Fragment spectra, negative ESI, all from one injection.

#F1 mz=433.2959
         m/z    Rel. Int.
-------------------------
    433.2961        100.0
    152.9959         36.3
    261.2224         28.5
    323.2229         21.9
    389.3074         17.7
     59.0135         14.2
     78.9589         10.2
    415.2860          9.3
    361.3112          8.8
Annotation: Ion formula probably C26H41O5-. Confidence 0.64.
Candidates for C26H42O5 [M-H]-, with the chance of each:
0.37 C=CCCC=CC=CCCCCCCCCC1CCC(C2CCC(CC(=O)O)OO2)O1
0.63 something else
Peak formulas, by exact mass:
m/z 433.2961 precursor
m/z 415.2860 C26H39O4- loss of H2O
m/z 389.3074 C25H41O3- loss of CO2
m/z 361.3112 C24H41O2- loss of C2O3
m/z 323.2229 C19H31O4- loss of C7H10O
m/z 261.2224 C18H29O- loss of C8H12O4
m/z 59.0135 C2H3O2-

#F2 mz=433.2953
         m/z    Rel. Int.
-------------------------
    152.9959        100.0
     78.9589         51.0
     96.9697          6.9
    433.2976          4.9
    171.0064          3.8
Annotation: Ion formula probably C26H41O5-. A better scan would help confirm this. Much of the strong signal is not assigned to this ion.

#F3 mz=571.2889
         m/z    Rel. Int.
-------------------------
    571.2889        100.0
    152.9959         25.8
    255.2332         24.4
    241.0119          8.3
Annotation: A weak lead: LPI 16:0, C25H49O12P, [M-H]-. Confidence 0.57.
Peak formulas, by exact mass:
m/z 571.2889 precursor
m/z 255.2332 C16H31O2-
m/z 241.0119 C6H10O8P-
m/z 152.9959 C3H6O5P-

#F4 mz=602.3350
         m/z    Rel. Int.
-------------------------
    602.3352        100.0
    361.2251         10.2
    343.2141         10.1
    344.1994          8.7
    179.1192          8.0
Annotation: C34H44N5O5-; most likely C34H45N5O5 as [M-H]-. No structure assigned. Confidence 0.71.
Candidates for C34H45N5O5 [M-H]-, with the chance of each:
0.23 Nidulanin A, C=CC(C)(C)Nc1ccccc1C(=O)CC1NC(=O)C(C(C)C)NC(=O)C(C(C)C)NC(=O)C(Cc2ccccc2)NC1=O
0.77 something else
Peak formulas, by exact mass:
m/z 602.3352 precursor
m/z 361.2251 C19H29N4O3-
m/z 344.1994 C21H28O4-•
m/z 343.2141 C19H27N4O2-
m/z 179.1192 C10H15N2O-

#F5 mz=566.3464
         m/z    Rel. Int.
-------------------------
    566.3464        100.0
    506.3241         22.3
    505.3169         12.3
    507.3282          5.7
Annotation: Ion formula probably C27H53NO9P-. Confidence 0.89.
Peak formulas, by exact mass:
m/z 566.3464 precursor
m/z 506.3241 C25H49NO7P- loss of C2H4O2

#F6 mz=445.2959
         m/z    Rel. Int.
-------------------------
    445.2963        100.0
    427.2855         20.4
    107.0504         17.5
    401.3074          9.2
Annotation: C27H41O5-; most likely C27H42O5 as [M-H]-. No structure assigned. Confidence 0.88.
Peak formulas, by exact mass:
m/z 445.2963 precursor
m/z 427.2855 C27H39O4- loss of H2O
m/z 401.3074 C26H41O3- loss of CO2
m/z 107.0504 C7H7O-

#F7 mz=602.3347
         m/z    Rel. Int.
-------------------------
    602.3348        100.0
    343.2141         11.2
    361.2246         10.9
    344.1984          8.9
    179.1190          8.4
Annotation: C34H44N5O5-; most likely C34H45N5O5 as [M-H]-. No structure assigned. Confidence 0.71.
Candidates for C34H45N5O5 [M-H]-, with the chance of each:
0.23 Nidulanin A, C=CC(C)(C)Nc1ccccc1C(=O)CC1NC(=O)C(C(C)C)NC(=O)C(C(C)C)NC(=O)C(Cc2ccccc2)NC1=O
0.77 something else
Peak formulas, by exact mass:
m/z 602.3348 precursor
m/z 361.2246 C19H29N4O3-
m/z 344.1984 C19H26N3O3-
m/z 343.2141 C19H27N4O2-
m/z 179.1190 C10H15N2O-

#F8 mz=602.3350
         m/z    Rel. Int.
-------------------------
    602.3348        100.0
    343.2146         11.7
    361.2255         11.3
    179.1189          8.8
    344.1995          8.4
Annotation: C34H44N5O5-; most likely C34H45N5O5 as [M-H]-. No structure assigned. Confidence 0.71.
Candidates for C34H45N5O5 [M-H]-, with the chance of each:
0.23 Nidulanin A, C=CC(C)(C)Nc1ccccc1C(=O)CC1NC(=O)C(C(C)C)NC(=O)C(C(C)C)NC(=O)C(Cc2ccccc2)NC1=O
0.77 something else
Peak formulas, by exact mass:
m/z 602.3348 precursor
m/z 361.2255 C19H29N4O3-
m/z 344.1995 C21H28O4-•
m/z 343.2146 C19H27N4O2-
m/z 179.1189 C10H15N2O-
